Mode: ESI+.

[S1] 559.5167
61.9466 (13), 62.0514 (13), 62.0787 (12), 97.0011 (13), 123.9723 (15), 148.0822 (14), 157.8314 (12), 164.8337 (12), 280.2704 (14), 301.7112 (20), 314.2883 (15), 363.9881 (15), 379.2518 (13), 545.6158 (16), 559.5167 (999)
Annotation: The ion is C34H68N2NaO2+. Another ion of the same compound would help confirm this. RT = 12.2 min

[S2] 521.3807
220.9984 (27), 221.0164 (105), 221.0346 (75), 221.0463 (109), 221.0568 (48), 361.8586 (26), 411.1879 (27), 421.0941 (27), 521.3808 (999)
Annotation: The ion is C29H54NaO6+. Another ion of the same compound would help confirm this. RT = 12.2 min

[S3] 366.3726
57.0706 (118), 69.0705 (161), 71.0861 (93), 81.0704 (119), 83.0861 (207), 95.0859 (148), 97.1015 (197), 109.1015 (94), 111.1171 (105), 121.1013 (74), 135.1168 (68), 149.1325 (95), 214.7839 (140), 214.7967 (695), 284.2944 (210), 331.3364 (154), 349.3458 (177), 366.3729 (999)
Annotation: The ion is C24H48NO+. Estimated probability 1.00. RT = 12.3 min.
Peaks: m/z 57.0706 C4H9+ | m/z 69.0705 C5H9+ | m/z 71.0861 C5H11+ | m/z 81.0704 C6H9+ | m/z 83.0861 C6H11+ | m/z 95.0859 C7H11+ | m/z 97.1015 C7H13+ | m/z 109.1015 C8H13+ | m/z 111.1171 C8H15+ | m/z 121.1013 C9H13+ | m/z 135.1168 C10H15+ | m/z 149.1325 C11H17+ | m/z 331.3364 C24H43+ | m/z 366.3729 precursor

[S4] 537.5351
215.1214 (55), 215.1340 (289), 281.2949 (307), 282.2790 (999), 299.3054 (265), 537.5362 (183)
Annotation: Likely N-[2-(hexadecanoylamino)ethyl]hexadecanamide, CCCCCCCCCCCCCCCC(=O)NCCNC(=O)CCCCCCCCCCCCCCC or a close isomer (C34H68N2O2, [M+H]+). Likely class: Fatty Acyls. Estimated probability 0.71. RT = 12.3 min.
Candidates for C34H68N2O2 [M+H]+, with the chance of each: N-[2-(hexadecanoylamino)ethyl]hexadecanamide, CCCCCCCCCCCCCCCC(=O)NCCNC(=O)CCCCCCCCCCCCCCC 0.71 | 2-hexyl-N-[2-(2-hexyldecanoylamino)ethyl]decanamide, CCCCCCCCC(CCCCCC)C(=O)NCCNC(=O)C(CCCCCC)CCCCCCCC 0.04 | something else 0.25
Peaks: m/z 281.2949 C18H37N2+ | m/z 282.2790 C18H36NO+ | m/z 299.3054 C18H39N2O+ | m/z 537.5362 precursor

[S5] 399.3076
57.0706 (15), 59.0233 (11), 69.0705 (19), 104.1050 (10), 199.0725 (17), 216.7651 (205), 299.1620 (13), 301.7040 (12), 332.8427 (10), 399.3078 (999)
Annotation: The ion is C21H44NaO5+. Another ion of the same compound would help confirm this. RT = 12.4 min

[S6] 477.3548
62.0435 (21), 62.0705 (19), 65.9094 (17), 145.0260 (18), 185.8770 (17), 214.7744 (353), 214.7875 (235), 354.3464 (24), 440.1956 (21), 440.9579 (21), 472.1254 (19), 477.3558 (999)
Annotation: Best ion formula, uncertain: C27H50NaO5+. Another ion of the same compound would help confirm this. RT = 12.4 min

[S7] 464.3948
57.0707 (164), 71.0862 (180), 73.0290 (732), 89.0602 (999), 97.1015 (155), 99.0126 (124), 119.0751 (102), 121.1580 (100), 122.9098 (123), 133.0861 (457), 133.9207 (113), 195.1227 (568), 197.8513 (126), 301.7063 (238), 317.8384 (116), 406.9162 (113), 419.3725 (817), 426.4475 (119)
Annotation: Best ion formula, uncertain: C25H54NO6+. Estimated probability 0.65. RT = 12.5 min.
Peaks: m/z 57.0707 C4H9+ | m/z 71.0862 C5H11+ | m/z 73.0290 C3H5O2+ | m/z 97.1015 C7H13+ | m/z 195.1227 C8H19O5+

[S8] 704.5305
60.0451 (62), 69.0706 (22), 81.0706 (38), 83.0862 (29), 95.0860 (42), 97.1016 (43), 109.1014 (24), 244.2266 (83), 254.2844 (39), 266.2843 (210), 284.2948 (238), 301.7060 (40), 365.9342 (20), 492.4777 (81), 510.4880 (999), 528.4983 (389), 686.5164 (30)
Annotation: [M+H]+ of C38H73NO10; a weak lead is Alpha-Galactouronosylceramide II, CCCCCCCCCCCCCCCC(O)C(COC1OC(C(=O)O)C(O)C(O)C1O)NC(=O)C(O)CCCCCCCCCCCC or something close to it. Likely class: Sphingolipids. Estimated probability 0.69. RT = 12.5 min.
Candidates for C38H73NO10 [M+H]+, with the chance of each: Alpha-Galactouronosylceramide II, CCCCCCCCCCCCCCCC(O)C(COC1OC(C(=O)O)C(O)C(O)C1O)NC(=O)C(O)CCCCCCCCCCCC 0.69 | something else 0.31
Peaks: m/z 60.0451 C2H6NO+ | m/z 95.0860 C7H11+ | m/z 97.1016 C7H13+ | m/z 266.2843 C18H36N+ | m/z 284.2948 C18H38NO+ | m/z 492.4777 C32H62NO2+ | m/z 510.4880 C32H64NO3+ | m/z 528.4983 C32H66NO4+

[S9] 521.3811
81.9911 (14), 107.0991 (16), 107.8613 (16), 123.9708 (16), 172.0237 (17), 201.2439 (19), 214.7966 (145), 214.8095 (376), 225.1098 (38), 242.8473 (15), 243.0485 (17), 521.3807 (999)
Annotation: Best ion formula, uncertain: C29H54NaO6+. Another ion of the same compound would help confirm this. RT = 12.7 min

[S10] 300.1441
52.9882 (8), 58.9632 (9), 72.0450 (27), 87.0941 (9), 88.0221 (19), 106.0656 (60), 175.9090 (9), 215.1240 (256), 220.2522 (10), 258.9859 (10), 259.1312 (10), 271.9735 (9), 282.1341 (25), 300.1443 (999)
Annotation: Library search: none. No formula scored well. By mass alone: 106.0656 C7H8N+, 72.0450 C3H6NO+. RT = 12.7 min

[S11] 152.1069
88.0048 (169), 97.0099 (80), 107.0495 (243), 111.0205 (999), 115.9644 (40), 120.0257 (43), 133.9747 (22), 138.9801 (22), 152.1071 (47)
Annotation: Best ion formula, uncertain: C9H14NO+. Much of the strong signal is not assigned to this ion. RT = 12.7 min

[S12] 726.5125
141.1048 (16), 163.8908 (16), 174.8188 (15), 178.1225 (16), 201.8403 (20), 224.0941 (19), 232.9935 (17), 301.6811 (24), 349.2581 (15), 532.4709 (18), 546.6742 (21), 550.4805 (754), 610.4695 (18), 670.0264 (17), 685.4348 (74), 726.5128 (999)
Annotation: Ion C38H73NNaO10+, likely [M+Na]+ of C38H73NO10; structure open. Estimated probability 0.82. RT = 12.7 min.
Candidates for C38H73NO10 [M+Na]+, with the chance of each: Alpha-Galactouronosylceramide II, CCCCCCCCCCCCCCCC(O)C(COC1OC(C(=O)O)C(O)C(O)C1O)NC(=O)C(O)CCCCCCCCCCCC 0.39 | CCCCCCCCCCCCCCC(O)C(O)C(COC1OC(C(=O)O)C(O)C(O)C1O)NC(=O)CCCCCCCCCCCCC (in silico) 0.07 | something else 0.54
Peaks: m/z 550.4805 C32H65NNaO4+ | m/z 726.5128 precursor

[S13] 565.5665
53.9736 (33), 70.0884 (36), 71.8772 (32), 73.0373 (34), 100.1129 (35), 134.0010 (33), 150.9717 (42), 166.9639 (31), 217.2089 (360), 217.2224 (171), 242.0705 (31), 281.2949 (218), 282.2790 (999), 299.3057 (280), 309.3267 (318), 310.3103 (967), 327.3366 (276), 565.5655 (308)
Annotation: Likely N-[2-(hexadecanoylamino)ethyl]octadecanamide, CCCCCCCCCCCCCCCCCC(=O)NCCNC(=O)CCCCCCCCCCCCCCC or a close isomer (C36H72N2O2, [M+H]+). Estimated probability 0.72. RT = 12.8 min.
Candidates for C36H72N2O2 [M+H]+, with the chance of each: N-[2-(hexadecanoylamino)ethyl]octadecanamide, CCCCCCCCCCCCCCCCCC(=O)NCCNC(=O)CCCCCCCCCCCCCCC 0.72 | something else 0.28
Peaks: m/z 281.2949 C18H37N2+ | m/z 282.2790 C18H36NO+ | m/z 299.3057 C18H39N2O+ | m/z 309.3267 C20H41N2+ | m/z 310.3103 C20H40NO+ | m/z 565.5655 precursor

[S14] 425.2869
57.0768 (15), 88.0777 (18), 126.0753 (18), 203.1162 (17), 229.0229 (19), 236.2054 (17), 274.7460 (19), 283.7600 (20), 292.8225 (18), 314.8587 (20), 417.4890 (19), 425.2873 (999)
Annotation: Best ion formula, uncertain: C22H42NaO6+. Another ion of the same compound would help confirm this. RT = 12.9 min

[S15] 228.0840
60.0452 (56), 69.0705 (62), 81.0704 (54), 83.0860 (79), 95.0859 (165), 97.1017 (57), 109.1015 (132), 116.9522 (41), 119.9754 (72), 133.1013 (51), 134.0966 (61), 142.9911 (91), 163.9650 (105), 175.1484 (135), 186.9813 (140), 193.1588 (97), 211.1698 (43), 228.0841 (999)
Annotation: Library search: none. No formula scored well. By mass alone: 69.0705 C5H9+. RT = 12.9 min

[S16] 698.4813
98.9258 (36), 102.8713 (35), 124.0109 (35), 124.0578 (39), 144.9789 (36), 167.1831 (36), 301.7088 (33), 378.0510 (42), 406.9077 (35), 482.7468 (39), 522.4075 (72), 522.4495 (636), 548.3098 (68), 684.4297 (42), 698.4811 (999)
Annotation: Ion C36H69NNaO10+, likely [M+Na]+ of C36H69NO10; structure open. Another ion of the same compound would help confirm this. Estimated probability 0.90. RT = 13.1 min.
Peaks: m/z 522.4495 C30H61NNaO4+ | m/z 698.4811 precursor

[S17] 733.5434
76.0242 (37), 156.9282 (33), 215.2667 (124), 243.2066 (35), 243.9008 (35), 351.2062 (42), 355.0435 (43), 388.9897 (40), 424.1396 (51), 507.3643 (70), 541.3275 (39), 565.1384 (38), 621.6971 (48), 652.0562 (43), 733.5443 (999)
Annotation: The ion is C38H78NaO11+. Another ion of the same compound would help confirm this. RT = 13.2 min

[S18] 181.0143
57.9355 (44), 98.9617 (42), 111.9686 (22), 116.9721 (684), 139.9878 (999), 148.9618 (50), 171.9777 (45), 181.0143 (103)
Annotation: Likely inorganic or metal-containing ion. Estimated probability 0.80. RT = 13.3 min

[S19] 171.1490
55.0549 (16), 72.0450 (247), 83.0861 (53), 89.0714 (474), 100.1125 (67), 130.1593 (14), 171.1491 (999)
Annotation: Ion C9H19N2O+, likely [M+H]+ of C9H18N2O; structure open. Estimated probability 0.89. RT = 13.3 min.
Candidates for C9H18N2O [M+H]+, with the chance of each: 3-Cyclohexyl-1,1-dimethylurea, CN(C)C(=O)NC1CCCCC1 0.28 | something else 0.72
Peaks: m/z 72.0450 C3H6NO+ | m/z 83.0861 C6H11+ | m/z 89.0714 C3H9N2O+ | m/z 100.1125 C6H14N+ | m/z 171.1491 precursor

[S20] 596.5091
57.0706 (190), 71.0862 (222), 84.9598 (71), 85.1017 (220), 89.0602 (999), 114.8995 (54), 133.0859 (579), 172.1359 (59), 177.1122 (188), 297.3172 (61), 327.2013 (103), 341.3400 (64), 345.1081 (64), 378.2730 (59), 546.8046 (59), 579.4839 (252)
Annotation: [M+NH4]+ of C32H66O8; a weak lead is CCCCCCCCCCCCCCCCCCOCCOCCOCCOCCOCCOCCOCCO or something close to it. Likely class: Organooxygen compounds. Estimated probability 0.57. RT = 13.3 min.
Candidates for C32H66O8 [M+NH4]+, with the chance of each: CCCCCCCCCCCCCCCCCCOCCOCCOCCOCCOCCOCCOCCO 0.57 | something else 0.43
Peaks: m/z 57.0706 C4H9+ | m/z 71.0862 C5H11+ | m/z 85.1017 C6H13+ | m/z 327.2013 C14H31O8+ | m/z 579.4839 C32H67O8+

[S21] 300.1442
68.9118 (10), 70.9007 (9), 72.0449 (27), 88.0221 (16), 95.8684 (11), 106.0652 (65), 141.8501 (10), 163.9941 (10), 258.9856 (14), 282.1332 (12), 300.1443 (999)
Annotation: Best ion formula, uncertain: C14H22NO6+. Estimated probability 0.62. RT = 13.3 min.
Peaks: m/z 72.0449 C3H6NO+ | m/z 106.0652 C7H8N+ | m/z 300.1443 precursor

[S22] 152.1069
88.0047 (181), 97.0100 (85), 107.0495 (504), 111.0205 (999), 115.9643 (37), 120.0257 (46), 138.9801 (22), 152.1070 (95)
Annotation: Best ion formula, uncertain: C9H14NO+. Much of the strong signal is not assigned to this ion. RT = 13.4 min

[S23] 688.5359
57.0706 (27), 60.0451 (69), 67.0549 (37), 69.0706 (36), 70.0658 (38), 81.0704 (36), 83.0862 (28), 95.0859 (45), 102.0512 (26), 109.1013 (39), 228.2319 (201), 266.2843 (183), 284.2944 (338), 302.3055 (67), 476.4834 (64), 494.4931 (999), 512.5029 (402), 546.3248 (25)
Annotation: Likely alpha-glucuronyl ceramide, CCCCCCCCCCCCCCCC(O)C(COC1OC(C(=O)O)C(O)C(O)C1O)NC(=O)CCCCCCCCCCCCC or a close isomer (C38H73NO9, [M+H]+). Estimated probability 0.74. RT = 13.4 min.
Candidates for C38H73NO9 [M+H]+, with the chance of each: alpha-glucuronyl ceramide, CCCCCCCCCCCCCCCC(O)C(COC1OC(C(=O)O)C(O)C(O)C1O)NC(=O)CCCCCCCCCCCCC 0.74 | something else 0.26
Peaks: m/z 60.0451 C2H6NO+ | m/z 95.0859 C7H11+ | m/z 228.2319 C14H30NO+ | m/z 266.2843 C18H36N+ | m/z 302.3055 C18H40NO2+ | m/z 476.4834 C32H62NO+ | m/z 494.4931 C32H64NO2+

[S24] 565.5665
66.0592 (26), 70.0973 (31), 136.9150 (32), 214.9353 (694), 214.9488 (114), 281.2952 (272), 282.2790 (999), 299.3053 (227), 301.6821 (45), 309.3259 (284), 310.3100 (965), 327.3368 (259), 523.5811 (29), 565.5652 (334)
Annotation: Likely N-[2-(hexadecanoylamino)ethyl]octadecanamide, CCCCCCCCCCCCCCCCCC(=O)NCCNC(=O)CCCCCCCCCCCCCCC or a close isomer (C36H72N2O2, [M+H]+). RT = 13.4 min

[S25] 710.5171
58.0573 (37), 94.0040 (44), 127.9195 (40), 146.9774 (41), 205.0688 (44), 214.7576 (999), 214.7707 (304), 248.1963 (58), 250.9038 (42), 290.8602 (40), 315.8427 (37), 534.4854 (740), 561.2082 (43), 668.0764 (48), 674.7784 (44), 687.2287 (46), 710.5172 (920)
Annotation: The ion is C38H73NNaO9+. Another ion of the same compound would help confirm this. RT = 13.4 min

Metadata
Source given for the study: environmental samples
Run details: extract: PPL solid-phase extraction; method: laboratory 8; material: marine dissolved organic matter, PPL extract
Study: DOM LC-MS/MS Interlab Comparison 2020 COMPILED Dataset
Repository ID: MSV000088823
